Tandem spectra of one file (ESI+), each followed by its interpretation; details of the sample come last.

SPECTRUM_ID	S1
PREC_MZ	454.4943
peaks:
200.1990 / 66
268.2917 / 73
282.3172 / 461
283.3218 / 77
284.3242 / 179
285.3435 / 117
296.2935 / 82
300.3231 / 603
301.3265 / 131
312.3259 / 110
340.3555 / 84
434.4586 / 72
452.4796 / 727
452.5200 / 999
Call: Best ion formula, uncertain: C30H64NO+. This scan alone may not settle the call. Retention 634 s.

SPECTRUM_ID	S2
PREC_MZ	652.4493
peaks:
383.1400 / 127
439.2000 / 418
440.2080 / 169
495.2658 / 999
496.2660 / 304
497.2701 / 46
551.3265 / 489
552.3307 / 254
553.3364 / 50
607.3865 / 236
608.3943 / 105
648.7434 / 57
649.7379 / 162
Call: Tentative formulas, best first: C33H67NO9P+ 0.08. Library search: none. Retention 572 s.

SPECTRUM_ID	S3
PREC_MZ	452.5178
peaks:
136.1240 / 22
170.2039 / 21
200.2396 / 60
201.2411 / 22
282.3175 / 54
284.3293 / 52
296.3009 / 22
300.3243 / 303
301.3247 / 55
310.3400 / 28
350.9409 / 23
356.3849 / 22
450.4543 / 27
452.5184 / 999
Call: Best ion formula, uncertain: C31H66N+. Retention 630 s.

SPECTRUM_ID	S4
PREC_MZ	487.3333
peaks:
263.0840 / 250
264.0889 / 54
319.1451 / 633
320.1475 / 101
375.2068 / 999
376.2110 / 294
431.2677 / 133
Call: Best ion formula, uncertain: C30H48O3P+. This scan alone may not settle the call. Retention 517 s.

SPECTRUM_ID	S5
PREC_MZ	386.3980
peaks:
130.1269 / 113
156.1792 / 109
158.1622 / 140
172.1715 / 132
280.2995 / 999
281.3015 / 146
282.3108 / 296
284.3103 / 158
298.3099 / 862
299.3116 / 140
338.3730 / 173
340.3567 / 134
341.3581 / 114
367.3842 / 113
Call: Best ion formula, uncertain: C24H52NO2+. Much of the strong signal is not assigned to this ion. Retention 538 s.

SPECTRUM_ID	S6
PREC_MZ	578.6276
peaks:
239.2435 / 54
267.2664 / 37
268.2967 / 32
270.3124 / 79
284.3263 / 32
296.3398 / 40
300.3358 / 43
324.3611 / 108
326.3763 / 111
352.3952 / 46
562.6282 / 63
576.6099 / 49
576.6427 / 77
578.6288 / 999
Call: Formula: undetermined. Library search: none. Retention 533 s.

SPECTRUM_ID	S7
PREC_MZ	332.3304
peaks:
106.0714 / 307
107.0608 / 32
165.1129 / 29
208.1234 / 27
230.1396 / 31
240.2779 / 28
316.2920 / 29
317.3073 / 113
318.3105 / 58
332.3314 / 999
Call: Composition C23H42N+; not identified further. This scan alone may not settle the call. Retention 556 s.

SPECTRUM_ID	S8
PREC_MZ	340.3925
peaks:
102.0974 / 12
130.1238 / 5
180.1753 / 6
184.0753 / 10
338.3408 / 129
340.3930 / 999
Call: Best ion formula, uncertain: C23H50N+. This scan alone may not settle the call. Retention 527 s.

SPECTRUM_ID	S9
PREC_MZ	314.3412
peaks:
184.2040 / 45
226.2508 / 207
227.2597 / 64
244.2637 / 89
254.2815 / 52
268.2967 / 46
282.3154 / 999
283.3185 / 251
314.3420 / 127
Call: Losses from the precursor: CH4O to 282.3154. Tentative formulas, best first: C20H44NO+ 0.30. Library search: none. Retention 585 s.

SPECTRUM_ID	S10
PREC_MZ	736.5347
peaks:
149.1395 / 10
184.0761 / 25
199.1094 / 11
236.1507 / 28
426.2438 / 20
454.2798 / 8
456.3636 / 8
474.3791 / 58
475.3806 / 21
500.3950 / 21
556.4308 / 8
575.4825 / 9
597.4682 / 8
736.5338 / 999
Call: Low-mass fragments fit 149.1395 C5H17N4O+. Formula: undetermined. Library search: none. Retention 522 s.

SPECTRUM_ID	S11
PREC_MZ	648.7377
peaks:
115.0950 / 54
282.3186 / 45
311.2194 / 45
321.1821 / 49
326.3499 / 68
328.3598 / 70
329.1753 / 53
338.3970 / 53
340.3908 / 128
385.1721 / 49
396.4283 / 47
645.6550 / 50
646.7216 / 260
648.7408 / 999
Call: Best ion formula, uncertain: C45H94N+. Retention 674 s.

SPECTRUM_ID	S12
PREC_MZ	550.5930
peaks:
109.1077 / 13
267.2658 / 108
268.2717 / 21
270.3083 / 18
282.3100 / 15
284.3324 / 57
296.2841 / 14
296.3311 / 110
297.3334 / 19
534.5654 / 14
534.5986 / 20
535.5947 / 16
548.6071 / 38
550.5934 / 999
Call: Best ion formula, uncertain: C37H76NO+. This scan alone may not settle the call. Retention 545 s.

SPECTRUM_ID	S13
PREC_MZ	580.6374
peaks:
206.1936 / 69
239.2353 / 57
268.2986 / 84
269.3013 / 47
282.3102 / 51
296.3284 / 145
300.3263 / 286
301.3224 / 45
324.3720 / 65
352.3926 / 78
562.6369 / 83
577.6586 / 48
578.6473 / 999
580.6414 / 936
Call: Best ion formula, uncertain: C39H82NO+. This scan alone may not settle the call. Retention 575 s.

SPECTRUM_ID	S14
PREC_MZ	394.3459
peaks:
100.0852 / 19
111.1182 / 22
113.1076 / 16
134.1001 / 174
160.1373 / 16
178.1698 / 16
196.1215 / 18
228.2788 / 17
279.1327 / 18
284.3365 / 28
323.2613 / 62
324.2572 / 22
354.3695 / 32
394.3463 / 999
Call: Best ion formula, uncertain: C28H44N+. Retention 540 s.

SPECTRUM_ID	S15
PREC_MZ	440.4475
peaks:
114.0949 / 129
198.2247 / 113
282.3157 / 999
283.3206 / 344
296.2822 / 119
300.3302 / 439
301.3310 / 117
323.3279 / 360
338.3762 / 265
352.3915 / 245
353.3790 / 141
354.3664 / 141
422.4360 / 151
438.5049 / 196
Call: Best ion formula, uncertain: C28H58NO2+. This scan alone may not settle the call. Retention 633 s.

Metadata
Organism: Trachymyrmex septentrionalis
MS platform: impact
Preparation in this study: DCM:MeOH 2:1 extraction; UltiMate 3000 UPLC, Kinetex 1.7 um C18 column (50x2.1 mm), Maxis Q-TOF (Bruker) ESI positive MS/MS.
Sample metadata: treatment: control (PBS); extract: dichloromethane-methanol 2:1; material: ant
Dataset: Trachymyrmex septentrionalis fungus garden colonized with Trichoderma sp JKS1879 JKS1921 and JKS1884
